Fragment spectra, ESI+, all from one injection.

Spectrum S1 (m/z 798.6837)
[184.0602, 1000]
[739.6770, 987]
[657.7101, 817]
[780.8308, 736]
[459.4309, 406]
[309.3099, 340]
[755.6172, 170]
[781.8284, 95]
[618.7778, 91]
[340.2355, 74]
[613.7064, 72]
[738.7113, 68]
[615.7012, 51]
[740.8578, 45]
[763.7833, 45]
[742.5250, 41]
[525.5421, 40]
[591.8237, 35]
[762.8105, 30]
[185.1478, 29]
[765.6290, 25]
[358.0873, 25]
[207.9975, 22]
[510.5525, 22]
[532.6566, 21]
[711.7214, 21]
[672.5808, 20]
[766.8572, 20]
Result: Probably HexCer 41:1;O2, C47H91NO8, as [M+H]+. This scan alone may not settle the call. Estimated probability 0.72. It comes off at 3735 s.
Peak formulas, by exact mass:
  m/z 184.0602 C8H10NO4+
  m/z 739.6770 C46H91O6+ (CHNO2 lost)

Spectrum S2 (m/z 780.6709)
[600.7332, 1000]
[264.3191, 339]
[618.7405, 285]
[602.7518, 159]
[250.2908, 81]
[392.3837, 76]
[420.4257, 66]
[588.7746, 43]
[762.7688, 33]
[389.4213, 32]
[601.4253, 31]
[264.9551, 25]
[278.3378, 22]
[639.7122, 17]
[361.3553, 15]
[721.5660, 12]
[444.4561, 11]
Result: Composition C47H90NO7+; not identified further. This scan alone may not settle the call. Some main peaks are unassigned, so the spectrum may be mixed. It comes off at 3744 s.

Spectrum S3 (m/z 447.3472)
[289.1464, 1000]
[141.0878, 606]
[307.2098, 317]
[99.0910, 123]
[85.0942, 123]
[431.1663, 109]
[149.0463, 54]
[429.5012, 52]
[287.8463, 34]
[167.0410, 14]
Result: Best ion formula, uncertain: C28H47O4+. Some main peaks are unassigned, so the spectrum may be mixed. It comes off at 3727 s.

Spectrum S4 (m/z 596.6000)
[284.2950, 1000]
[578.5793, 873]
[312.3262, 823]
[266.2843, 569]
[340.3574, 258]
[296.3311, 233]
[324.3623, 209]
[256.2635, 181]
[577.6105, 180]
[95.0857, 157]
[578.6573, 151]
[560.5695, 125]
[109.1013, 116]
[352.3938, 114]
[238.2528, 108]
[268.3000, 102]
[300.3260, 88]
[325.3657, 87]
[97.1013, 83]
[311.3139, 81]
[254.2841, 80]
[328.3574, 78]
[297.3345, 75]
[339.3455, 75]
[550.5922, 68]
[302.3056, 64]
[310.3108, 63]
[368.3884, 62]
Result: Tentatively the lipid Cer 38:0;O2 (C38H77NO3, [M+H]+). Estimated probability 0.55. It comes off at 3735 s.
Peak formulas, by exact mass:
  m/z 95.0857 C7H11+
  m/z 97.1013 C7H13+
  m/z 109.1013 C8H13+
  m/z 238.2528 C16H32N+
  m/z 254.2841 C17H36N+
  m/z 256.2635 C16H34NO+
  m/z 266.2843 C18H36N+
  m/z 268.3000 C18H38N+
  m/z 284.2950 C18H38NO+
  m/z 296.3311 C20H42N+
  m/z 300.3260 C19H42NO+
  m/z 302.3056 C18H40NO2+
  m/z 310.3108 C20H40NO+
  m/z 312.3262 C20H42NO+
  m/z 324.3623 C22H46N+
  m/z 328.3574 C21H46NO+
  m/z 340.3574 C22H46NO+
  m/z 352.3938 C24H50N+
  m/z 368.3884 C24H50NO+
  m/z 550.5922 C37H76NO+ (CH2O2 lost)

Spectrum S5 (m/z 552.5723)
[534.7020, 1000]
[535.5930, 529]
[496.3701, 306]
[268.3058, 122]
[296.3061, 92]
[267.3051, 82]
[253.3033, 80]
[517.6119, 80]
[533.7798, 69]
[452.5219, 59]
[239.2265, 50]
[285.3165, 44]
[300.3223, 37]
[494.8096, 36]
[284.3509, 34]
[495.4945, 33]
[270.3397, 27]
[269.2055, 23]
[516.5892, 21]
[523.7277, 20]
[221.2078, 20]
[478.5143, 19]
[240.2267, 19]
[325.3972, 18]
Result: Best ion formula, uncertain: C36H74NO2+. This scan alone may not settle the call. It comes off at 3729 s.

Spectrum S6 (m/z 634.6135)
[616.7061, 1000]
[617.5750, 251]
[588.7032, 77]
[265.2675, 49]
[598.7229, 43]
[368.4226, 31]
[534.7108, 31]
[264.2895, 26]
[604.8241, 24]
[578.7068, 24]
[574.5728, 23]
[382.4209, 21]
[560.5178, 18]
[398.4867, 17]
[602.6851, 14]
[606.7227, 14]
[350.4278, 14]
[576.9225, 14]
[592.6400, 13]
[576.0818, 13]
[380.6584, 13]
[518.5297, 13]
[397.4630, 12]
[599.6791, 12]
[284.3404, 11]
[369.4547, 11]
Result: Composition C41H80NO3+; not identified further. This scan alone may not settle the call. It comes off at 3753 s.

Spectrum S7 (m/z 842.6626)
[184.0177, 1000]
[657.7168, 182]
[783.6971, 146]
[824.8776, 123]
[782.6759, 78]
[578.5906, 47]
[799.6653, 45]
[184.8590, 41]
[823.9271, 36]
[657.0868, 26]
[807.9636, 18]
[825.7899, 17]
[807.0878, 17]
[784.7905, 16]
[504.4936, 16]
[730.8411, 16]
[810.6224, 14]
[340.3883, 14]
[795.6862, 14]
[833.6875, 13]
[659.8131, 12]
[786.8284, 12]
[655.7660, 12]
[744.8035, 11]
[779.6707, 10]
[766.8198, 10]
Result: Composition C48H93NO8P+; not identified further. This scan alone may not settle the call. Some main peaks are unassigned, so the spectrum may be mixed. It comes off at 3768 s.

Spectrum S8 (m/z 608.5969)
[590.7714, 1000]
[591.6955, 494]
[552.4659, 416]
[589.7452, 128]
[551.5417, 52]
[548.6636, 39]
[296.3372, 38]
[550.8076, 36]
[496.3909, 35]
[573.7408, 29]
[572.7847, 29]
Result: Composition C39H78NO3+; not identified further. This scan alone may not settle the call. It comes off at 3761 s.

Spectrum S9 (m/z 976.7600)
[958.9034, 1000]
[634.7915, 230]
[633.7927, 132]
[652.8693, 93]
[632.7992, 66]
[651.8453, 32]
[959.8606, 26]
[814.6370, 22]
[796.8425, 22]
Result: Best ion formula, uncertain: C54H104NO13+. What was isolated is the M+2 isotope of that ion. It comes off at 3730 s.

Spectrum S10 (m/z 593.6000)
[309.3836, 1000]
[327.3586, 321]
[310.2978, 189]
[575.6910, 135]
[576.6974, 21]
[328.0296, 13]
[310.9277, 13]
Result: Composition C38H77N2O2+; not identified further. This scan alone may not settle the call. Some main peaks are unassigned, so the spectrum may be mixed. It comes off at 3747 s.

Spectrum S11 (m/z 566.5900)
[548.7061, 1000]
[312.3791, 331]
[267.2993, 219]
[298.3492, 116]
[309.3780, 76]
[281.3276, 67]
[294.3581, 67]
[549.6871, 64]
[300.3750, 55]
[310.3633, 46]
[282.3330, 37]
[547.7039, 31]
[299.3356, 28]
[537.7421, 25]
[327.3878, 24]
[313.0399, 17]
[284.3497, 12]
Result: Composition C37H76NO2+; not identified further. This scan alone may not settle the call. Some main peaks are unassigned, so the spectrum may be mixed. It comes off at 3743 s.

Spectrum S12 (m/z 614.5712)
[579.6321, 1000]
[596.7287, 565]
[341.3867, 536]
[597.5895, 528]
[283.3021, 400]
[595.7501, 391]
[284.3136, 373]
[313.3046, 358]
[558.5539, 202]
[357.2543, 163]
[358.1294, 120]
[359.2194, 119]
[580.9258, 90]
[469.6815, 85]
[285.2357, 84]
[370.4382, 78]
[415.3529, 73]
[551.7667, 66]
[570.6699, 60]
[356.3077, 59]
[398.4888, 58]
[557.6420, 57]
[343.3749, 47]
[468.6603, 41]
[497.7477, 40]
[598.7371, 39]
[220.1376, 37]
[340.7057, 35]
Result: Best ion formula, uncertain: C37H76NO5+. This scan alone may not settle the call. It comes off at 3777 s.

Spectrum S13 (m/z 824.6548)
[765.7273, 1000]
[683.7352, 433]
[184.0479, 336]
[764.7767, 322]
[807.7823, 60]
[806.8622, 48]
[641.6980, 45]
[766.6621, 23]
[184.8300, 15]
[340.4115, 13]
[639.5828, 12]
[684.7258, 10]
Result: Best ion formula, uncertain: C48H91NO7P+. This scan alone may not settle the call. Some main peaks are unassigned, so the spectrum may be mixed. It comes off at 3760 s.

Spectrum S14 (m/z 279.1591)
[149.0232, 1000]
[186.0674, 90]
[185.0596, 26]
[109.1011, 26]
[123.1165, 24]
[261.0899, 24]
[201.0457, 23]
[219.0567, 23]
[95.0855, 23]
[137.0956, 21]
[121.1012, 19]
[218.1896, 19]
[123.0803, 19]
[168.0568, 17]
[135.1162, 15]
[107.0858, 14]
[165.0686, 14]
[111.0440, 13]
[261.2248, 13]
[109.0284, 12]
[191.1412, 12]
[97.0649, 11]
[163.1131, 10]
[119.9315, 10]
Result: Tentatively Dibutyl phthalate, CCCCOC(=O)c1ccccc1C(=O)OCCCC or a related isomer (C16H22O4, [M+H]+). Class: Benzene and substituted derivatives. Estimated probability 0.50. It comes off at 3773 s.
Chance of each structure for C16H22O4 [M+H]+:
  Dibutyl phthalate, CCCCOC(=O)c1ccccc1C(=O)OCCCC (0.50)
  Diisobutyl phthalate, CC(C)COC(=O)c1ccccc1C(=O)OCC(C)C (0.07)
  MEHP, CCCCC(CC)COC(=O)c1ccccc1C(=O)O (0.05)
  other (0.38)
Peak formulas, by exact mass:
  m/z 149.0232 C8H5O3+ (C8H18O lost)

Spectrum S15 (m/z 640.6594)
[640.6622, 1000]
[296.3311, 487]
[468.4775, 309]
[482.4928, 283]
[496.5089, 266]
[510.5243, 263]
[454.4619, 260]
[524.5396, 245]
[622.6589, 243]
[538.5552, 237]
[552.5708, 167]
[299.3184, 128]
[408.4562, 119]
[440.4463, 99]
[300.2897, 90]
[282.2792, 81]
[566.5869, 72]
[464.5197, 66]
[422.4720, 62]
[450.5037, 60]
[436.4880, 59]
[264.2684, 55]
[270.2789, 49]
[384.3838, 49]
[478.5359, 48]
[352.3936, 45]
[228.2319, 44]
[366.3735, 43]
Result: Ranked ion formulas (unconfirmed): C41H86NO3+, score 0.36. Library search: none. It comes off at 3754 s.

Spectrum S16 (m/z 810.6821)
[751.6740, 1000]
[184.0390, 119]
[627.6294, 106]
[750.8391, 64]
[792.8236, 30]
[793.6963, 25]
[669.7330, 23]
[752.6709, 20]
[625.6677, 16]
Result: Composition C48H92NO8+; not identified further. This scan alone may not settle the call. It comes off at 3723 s.

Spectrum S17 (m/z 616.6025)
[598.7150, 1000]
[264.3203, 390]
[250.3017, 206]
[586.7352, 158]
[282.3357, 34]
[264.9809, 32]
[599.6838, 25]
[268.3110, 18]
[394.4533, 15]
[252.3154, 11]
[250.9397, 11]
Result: Composition C41H78NO2+; not identified further. This scan alone may not settle the call. Some main peaks are unassigned, so the spectrum may be mixed. It comes off at 3753 s.

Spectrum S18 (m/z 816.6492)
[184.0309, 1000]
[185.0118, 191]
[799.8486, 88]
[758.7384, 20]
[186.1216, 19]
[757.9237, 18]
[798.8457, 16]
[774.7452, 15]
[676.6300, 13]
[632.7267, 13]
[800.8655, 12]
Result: Tentatively the lipid PC 38:1 (C46H90NO8P, [M+H]+). This scan alone may not settle the call. Estimated probability 0.65. It comes off at 3778 s.

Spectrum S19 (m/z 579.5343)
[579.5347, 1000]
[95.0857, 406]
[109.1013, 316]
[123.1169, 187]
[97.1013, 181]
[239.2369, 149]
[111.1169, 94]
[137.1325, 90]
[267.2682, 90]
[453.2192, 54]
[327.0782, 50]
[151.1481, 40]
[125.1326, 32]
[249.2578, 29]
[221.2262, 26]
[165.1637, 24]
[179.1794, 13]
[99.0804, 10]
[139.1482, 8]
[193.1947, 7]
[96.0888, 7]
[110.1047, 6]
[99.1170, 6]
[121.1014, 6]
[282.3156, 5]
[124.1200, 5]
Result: Best ion formula, uncertain: C37H71O4+. It comes off at 3777 s.
Peak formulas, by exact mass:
  m/z 95.0857 C7H11+
  m/z 97.1013 C7H13+
  m/z 109.1013 C8H13+
  m/z 111.1169 C8H15+
  m/z 123.1169 C9H15+
  m/z 125.1326 C9H17+
  m/z 137.1325 C10H17+
  m/z 151.1481 C11H19+
  m/z 165.1637 C12H21+
  m/z 221.2262 C16H29+
  m/z 239.2369 C16H31O+
  m/z 249.2578 C18H33+
  m/z 267.2682 C18H35O+
  m/z 579.5347 C37H71O4+ (precursor)

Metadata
Species: Homo sapiens
Instrument: LTQ Orbitrap Velos
Treatment: mock infection (control)
Time: 36 h
Method: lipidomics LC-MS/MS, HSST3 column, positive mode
Material: primary lung fibroblasts
Project: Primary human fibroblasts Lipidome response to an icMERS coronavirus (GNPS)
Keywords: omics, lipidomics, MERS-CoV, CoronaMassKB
